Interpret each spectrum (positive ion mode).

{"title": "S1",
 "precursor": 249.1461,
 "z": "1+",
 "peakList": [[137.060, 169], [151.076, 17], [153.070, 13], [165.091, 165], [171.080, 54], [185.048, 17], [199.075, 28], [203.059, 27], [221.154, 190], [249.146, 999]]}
Ion formula C13H22NaO3+; adduct and structure open. Another ion of the same compound would help confirm this. Retention 4.0 min.
Annotated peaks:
137.060 C8H9O2+ (C5H13NaO lost)
151.076 C9H11O2+ (C4H11NaO lost)
165.091 C10H13O2+ (C3H9NaO lost)
249.146 precursor

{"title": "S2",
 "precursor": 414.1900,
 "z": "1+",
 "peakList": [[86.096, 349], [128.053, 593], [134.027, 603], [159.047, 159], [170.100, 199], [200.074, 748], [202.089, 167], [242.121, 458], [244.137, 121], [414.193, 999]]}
Fragments with one fitting formula: 86.096 C5H12N+. Often a marker: 86.096 (leucine or isoleucine immonium); isomers are possible. No confident formula. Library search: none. Retention 4.2 min.

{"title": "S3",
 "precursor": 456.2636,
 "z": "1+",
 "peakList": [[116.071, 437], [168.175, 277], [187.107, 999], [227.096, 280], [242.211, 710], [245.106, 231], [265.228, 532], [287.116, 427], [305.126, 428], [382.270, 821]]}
Fragments with one fitting formula: 168.175 C11H22N+, 116.071 C5H10NO2+. No confident formula. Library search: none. Retention 4.0 min.

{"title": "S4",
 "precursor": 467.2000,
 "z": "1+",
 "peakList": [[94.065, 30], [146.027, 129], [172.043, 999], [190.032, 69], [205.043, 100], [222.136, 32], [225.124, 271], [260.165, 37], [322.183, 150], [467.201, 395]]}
Candidate ion formulas, none certain: C26H31N2O4S+, score 0.73. If right, neutral C26H30N2O4S, [M+H]+. If C26H31N2O4S+: peaks explained: 225.124 C11H17N2O3+, 205.043 C10H9N2OS+, 190.032 C10H8NOS+, 172.043 C7H10NO2S+, 146.027 C5H8NO2S+. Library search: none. Retention 4.0 min.

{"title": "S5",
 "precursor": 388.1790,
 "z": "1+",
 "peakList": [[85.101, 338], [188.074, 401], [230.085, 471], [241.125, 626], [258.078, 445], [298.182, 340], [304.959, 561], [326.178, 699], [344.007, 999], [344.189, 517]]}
Neutral losses: CO2 to 344.189. Fragments with one fitting formula: 85.101 C6H13+. No confident formula. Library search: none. Retention 3.8 min.

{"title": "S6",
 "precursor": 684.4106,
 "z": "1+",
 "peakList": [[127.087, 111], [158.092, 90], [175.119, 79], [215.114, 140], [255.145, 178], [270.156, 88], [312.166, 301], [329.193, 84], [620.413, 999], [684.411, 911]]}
Fragments with one fitting formula: 158.092 C6H12N3O2+, 127.087 C6H11N2O+. No confident formula. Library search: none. Retention 4.2 min.

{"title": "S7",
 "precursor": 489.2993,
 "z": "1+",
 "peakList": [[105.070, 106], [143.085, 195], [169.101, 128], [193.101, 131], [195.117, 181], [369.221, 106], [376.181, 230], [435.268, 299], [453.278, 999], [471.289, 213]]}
Ion formula probably C32H41O4+. Retention 4.1 min.
Annotated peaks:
105.070 C8H9+
143.085 C11H11+
169.101 C13H13+
193.101 C15H13+
195.117 C15H15+
369.221 C27H29O+ (C5H12O3 lost)
435.268 C32H35O+ (3 H2O lost)
453.278 C32H37O2+ (2 H2O lost)
471.289 C32H39O3+ (H2O lost)

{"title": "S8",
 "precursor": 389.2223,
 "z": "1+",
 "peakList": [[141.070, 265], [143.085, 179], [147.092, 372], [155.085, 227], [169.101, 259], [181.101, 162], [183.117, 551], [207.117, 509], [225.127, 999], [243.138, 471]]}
Candidate ion formulas, none certain: C25H29N2O2+, score 0.69. If right, neutral C25H28N2O2, [M+H]+. If C25H29N2O2+: fragment formulas: 243.138 C16H19O2+, 225.127 C16H17O+, 207.117 C16H15+, 183.117 C14H15+, 181.101 C14H13+, 169.101 C13H13+, 155.085 C12H11+, 147.092 C9H11N2+, 143.085 C11H11+, 141.070 C11H9+. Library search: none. Retention 4.2 min.

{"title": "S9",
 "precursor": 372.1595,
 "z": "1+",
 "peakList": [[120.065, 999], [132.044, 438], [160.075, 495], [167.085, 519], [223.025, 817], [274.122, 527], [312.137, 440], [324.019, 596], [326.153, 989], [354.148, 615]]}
Ion formula probably C24H22NO3+. Retention 4.2 min.
Annotated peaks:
120.065 C4H10NO3+
132.044 C8H6NO+
160.075 C10H10NO+
167.085 C13H11+
274.122 C19H16NO+ (C5H6O2 lost)
326.153 C23H20NO+ (CH2O2 lost)
354.148 C24H20NO2+ (H2O lost)

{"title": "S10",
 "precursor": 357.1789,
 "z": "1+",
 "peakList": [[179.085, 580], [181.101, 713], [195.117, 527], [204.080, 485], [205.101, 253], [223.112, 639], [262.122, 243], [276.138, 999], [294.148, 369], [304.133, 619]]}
No confident formula. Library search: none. Retention 4.2 min.

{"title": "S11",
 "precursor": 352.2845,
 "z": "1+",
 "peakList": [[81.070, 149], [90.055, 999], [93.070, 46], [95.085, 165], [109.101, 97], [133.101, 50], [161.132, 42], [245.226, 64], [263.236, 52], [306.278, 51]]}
Tentatively the lipid FA 18:2 amide of alanine (C21H37NO3, [M+H]+). Retention 4.3 min.
Annotated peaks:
81.070 C6H9+
90.055 C3H8NO2+
93.070 C7H9+
95.085 C7H11+
109.101 C8H13+
133.101 C10H13+
161.132 C12H17+ (C9H21NO3 lost)
245.226 C18H29+ (C3H9NO3 lost)
263.236 C18H31O+ (C3H7NO2 lost)
306.278 C20H36NO+ (CH2O2 lost)

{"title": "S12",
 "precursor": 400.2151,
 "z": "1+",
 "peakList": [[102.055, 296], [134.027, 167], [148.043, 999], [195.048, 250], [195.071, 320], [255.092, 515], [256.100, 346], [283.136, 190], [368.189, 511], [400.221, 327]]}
Ion C20H34NO5S+, likely [M+H]+ of C20H33NO5S; structure open. Retention 4.0 min.
Annotated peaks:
102.055 C4H8NO2+
134.027 C4H8NO2S+
148.043 C5H10NO2S+
195.048 C10H11O2S+
195.071 C10H13NOS+•
255.092 C12H17NO3S+•
256.100 C12H18NO3S+ (C8H16O2 lost)
283.136 C15H23O3S+ (C5H11NO2 lost)
368.189 C19H30NO4S+ (CH4O lost)

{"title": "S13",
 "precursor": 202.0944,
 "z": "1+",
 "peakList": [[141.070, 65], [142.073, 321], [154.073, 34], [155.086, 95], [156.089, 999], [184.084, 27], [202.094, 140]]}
Ion formula C13H13O2+; adduct and structure open. The selected precursor is its M+1 isotope peak. Retention 4.2 min.

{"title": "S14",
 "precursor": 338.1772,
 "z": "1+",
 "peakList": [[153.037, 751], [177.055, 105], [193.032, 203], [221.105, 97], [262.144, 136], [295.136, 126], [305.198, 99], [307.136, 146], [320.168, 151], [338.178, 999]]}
Ion formula probably C18H28NO3S+. Retention 3.9 min.
Annotated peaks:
153.037 C8H9OS+ (C10H19NO2 lost)
177.055 C10H9O3+ (C8H19NS lost)
193.032 C10H9O2S+ (C8H19NO lost)
221.105 C12H15NO3+•
262.144 C15H20NO3+ (C3H8S lost)
295.136 C16H23O3S+ (C2H5N lost)
305.198 C18H27NO3+•
307.136 C17H23O3S+ (CH5N lost)
320.168 C18H26NO2S+ (H2O lost)
338.178 precursor

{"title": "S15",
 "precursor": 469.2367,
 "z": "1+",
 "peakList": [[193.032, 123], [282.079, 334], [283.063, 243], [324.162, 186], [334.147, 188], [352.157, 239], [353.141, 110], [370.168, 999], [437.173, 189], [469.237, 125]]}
Candidate ion formulas, none certain: C23H37N2O6S+, score 0.61. If C23H37N2O6S+: fragments: 370.168 C18H28NO5S+, 353.141 C18H25O5S+, 352.157 C18H26NO4S+, 334.147 C18H24NO3S+, 324.162 C17H26NO3S+, 283.063 C13H15O5S+, 282.079 C13H16NO4S+, 193.032 C10H9O2S+. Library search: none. Retention 4.1 min.

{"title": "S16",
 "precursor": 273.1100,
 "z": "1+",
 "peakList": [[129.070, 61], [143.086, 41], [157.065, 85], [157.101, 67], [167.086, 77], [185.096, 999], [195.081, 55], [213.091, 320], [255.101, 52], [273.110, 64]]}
Fragments with one fitting formula: 157.101 C12H13+, 129.070 C10H9+. Candidate ion formulas, none certain: C14H18NaO4+, score 0.20. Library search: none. Retention 4.0 min.

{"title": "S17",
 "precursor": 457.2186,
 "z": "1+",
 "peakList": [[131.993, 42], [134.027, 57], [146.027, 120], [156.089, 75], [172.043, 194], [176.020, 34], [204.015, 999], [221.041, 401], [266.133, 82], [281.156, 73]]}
Candidate ion formulas, none certain: C22H37N2O4S2+, score 0.15. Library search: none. Retention 4.2 min.

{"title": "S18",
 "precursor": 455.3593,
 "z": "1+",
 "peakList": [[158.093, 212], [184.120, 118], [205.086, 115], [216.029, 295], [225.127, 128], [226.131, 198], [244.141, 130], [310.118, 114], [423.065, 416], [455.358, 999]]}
Fragments with one fitting formula: 158.093 C6H12N3O2+. No confident formula. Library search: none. Retention 4.2 min.

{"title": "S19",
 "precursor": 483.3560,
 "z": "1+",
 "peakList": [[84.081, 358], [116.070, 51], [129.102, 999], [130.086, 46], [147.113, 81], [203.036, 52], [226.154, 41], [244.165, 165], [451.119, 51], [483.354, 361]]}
Ion formula probably C25H47N4O5+. Retention 4.2 min.
Annotated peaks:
84.081 C5H10N+
116.070 C5H10NO2+
129.102 C6H13N2O+
130.086 C6H12NO2+
147.113 C6H15N2O2+
226.154 C11H20N3O2+
244.165 C11H22N3O3+
483.354 precursor

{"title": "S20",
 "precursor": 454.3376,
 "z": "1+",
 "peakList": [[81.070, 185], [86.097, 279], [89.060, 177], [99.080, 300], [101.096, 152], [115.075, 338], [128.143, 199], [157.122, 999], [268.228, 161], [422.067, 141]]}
Fragments with one fitting formula: 157.122 C9H17O2+, 128.143 C8H18N+, 115.075 C6H11O2+, 101.096 C6H13O+, 99.080 C6H11O+, 89.060 C4H9O2+, 86.097 C5H12N+, 81.070 C6H9+. Often a marker: 89.060 (polyethylene glycol unit), 86.097 (leucine or isoleucine immonium); isomers are possible. Candidate ion formulas, none certain: C22H48NO8+, score 0.40. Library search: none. Retention 4.2 min.

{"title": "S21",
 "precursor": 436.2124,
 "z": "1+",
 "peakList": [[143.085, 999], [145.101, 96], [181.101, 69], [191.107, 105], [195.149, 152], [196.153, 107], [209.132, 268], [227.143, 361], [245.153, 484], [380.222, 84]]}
Ion formula probably C26H30NO5+. Retention 4.3 min.
Annotated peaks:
143.085 C11H11+
145.101 C11H13+
181.101 C14H13+
191.107 C12H15O2+
209.132 C16H17+
227.143 C16H19O+
245.153 C16H21O2+ (C10H9NO3 lost)
380.222 C24H30NO3+ (C2O2 lost)

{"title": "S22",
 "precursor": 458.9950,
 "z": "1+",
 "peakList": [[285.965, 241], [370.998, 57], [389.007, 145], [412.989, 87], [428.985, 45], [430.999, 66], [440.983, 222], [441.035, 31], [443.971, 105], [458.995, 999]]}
Neutral losses: H2O to 440.983, CO to 430.999, CH2O to 428.985, CH2O2 to 412.989. Candidate ion formulas, none certain: C19H11N2O8S2+, score 0.23. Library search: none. Retention 3.9 min.

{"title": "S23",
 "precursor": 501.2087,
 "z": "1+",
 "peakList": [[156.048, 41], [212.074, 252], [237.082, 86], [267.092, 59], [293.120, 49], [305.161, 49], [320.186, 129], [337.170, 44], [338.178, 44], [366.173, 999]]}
Candidate ion formulas, none certain: C23H37N2O6S2+, score 0.09. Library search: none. Retention 3.9 min.

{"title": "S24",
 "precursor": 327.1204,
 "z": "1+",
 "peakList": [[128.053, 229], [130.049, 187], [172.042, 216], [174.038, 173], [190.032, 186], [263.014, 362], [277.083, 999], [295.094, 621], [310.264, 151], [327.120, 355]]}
Ion formula probably C17H20NaO5+. Retention 4.0 min.
Annotated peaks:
295.094 C16H16NaO4+ (CH4O lost)
327.120 precursor

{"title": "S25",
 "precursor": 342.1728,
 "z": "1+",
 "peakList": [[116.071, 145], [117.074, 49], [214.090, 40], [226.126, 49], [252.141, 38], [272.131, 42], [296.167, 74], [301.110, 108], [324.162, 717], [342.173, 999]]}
Neutral losses: H2O to 324.162, CH2O2 to 296.167. Candidate ion formulas, none certain: C17H28NO4S+, score 0.85. If C17H28NO4S+: assigned ions: 324.162 C17H26NO3S+, 296.167 C16H26NO2S+, 272.131 C13H22NO3S+, 252.141 C14H22NOS+, 226.126 C12H20NOS+, 214.090 C10H16NO2S+, 116.071 C5H10NO2+. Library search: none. Retention 4.1 min.

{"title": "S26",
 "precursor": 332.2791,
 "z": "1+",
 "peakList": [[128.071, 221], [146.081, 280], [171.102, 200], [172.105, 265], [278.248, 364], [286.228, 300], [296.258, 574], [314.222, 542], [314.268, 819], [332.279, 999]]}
Ion C18H38NO4+, likely [M+H]+ of C18H37NO4; structure open. Retention 4.1 min.
Chance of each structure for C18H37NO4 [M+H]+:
1-dodecyl-2-(hydroxymethyl)piperidine-3,4,5-triol, CCCCCCCCCCCCN1CC(O)C(O)C(O)C1CO: 0.14
batzellaside A, CCCCCCCCCCC(O)CC1CC(O)C(O)C(CO)N1: 0.06
CCCCCCCCCCCCC(O)C1NC(CO)C(O)C1O: 0.04
not listed: 0.76
Annotated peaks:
128.071 C6H10NO2+
146.081 C6H12NO3+ (C12H26O lost)
171.102 C9H15O3+ (C9H23NO lost)
278.248 C18H32NO+ (3 H2O lost)
296.258 C18H34NO2+ (2 H2O lost)
314.268 C18H36NO3+ (H2O lost)
332.279 precursor

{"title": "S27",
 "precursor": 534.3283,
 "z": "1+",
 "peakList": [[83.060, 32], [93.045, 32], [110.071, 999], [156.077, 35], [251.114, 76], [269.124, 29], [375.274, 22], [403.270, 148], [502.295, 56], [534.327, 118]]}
Ion C27H44N5O6+, likely [M+H]+ of C27H43N5O6; structure open. Retention 4.3 min.
Annotated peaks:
110.071 C5H8N3+
251.114 C11H15N4O3+
403.270 C22H35N4O3+ (C5H9NO3 lost)
534.327 precursor

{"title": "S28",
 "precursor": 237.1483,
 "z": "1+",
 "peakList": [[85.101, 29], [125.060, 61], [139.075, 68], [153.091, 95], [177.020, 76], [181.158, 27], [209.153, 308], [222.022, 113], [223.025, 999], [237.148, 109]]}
Ion formula C14H21O3+; adduct and structure open. A better scan would help confirm this. Much of the strong signal is not assigned to this ion. Retention 4.4 min.

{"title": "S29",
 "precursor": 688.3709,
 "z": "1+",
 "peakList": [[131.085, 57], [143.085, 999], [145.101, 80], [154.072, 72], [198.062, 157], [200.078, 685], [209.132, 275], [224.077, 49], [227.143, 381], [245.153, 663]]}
Fragments with one fitting formula: 145.101 C11H13+, 143.085 C11H11+, 131.085 C10H11+. No confident formula. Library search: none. Retention 4.3 min.

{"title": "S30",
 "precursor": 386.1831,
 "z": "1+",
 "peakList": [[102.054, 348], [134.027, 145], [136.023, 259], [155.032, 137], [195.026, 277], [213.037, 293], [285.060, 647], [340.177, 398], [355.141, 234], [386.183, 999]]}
Neutral losses: CH5N to 355.141, CH2O2 to 340.177. No confident formula. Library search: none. Retention 3.9 min.

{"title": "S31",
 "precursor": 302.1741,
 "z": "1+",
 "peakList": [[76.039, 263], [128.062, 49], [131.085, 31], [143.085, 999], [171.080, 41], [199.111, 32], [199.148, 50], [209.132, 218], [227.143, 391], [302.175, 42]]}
Ion formula probably C18H24NO3+. Retention 4.2 min.
Annotated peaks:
76.039 C2H6NO2+
143.085 C11H11+ (C7H13NO3 lost)
171.080 C12H11O+ (C6H13NO2 lost)
199.148 C15H19+ (C3H5NO3 lost)
209.132 C16H17+ (C2H7NO3 lost)
227.143 C16H19O+ (C2H5NO2 lost)
302.175 precursor

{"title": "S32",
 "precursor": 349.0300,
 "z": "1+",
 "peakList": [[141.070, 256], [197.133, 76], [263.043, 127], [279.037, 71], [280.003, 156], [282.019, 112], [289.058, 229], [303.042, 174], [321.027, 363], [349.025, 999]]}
Fragments with one fitting formula: 141.070 C11H9+. No confident formula. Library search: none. Retention 4.4 min.

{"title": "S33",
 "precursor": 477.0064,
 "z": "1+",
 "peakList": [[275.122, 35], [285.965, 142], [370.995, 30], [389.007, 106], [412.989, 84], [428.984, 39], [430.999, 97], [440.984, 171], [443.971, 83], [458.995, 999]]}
Neutral losses: H2O to 458.995, 2 H2O to 440.984. No confident formula. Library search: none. Retention 4.0 min.

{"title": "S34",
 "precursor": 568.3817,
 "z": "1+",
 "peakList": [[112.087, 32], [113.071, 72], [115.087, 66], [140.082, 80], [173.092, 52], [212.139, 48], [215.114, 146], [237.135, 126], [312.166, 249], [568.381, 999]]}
Fragments with one fitting formula: 173.092 C7H13N2O3+, 140.082 C6H10N3O+, 115.087 C5H11N2O+, 113.071 C5H9N2O+, 112.087 C5H10N3+. No confident formula. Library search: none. Retention 4.1 min.

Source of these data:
Source: Pseudomonas
Instrument: Q Exactive
Run details: fraction: 16
Title: Fractions Pseudomonas
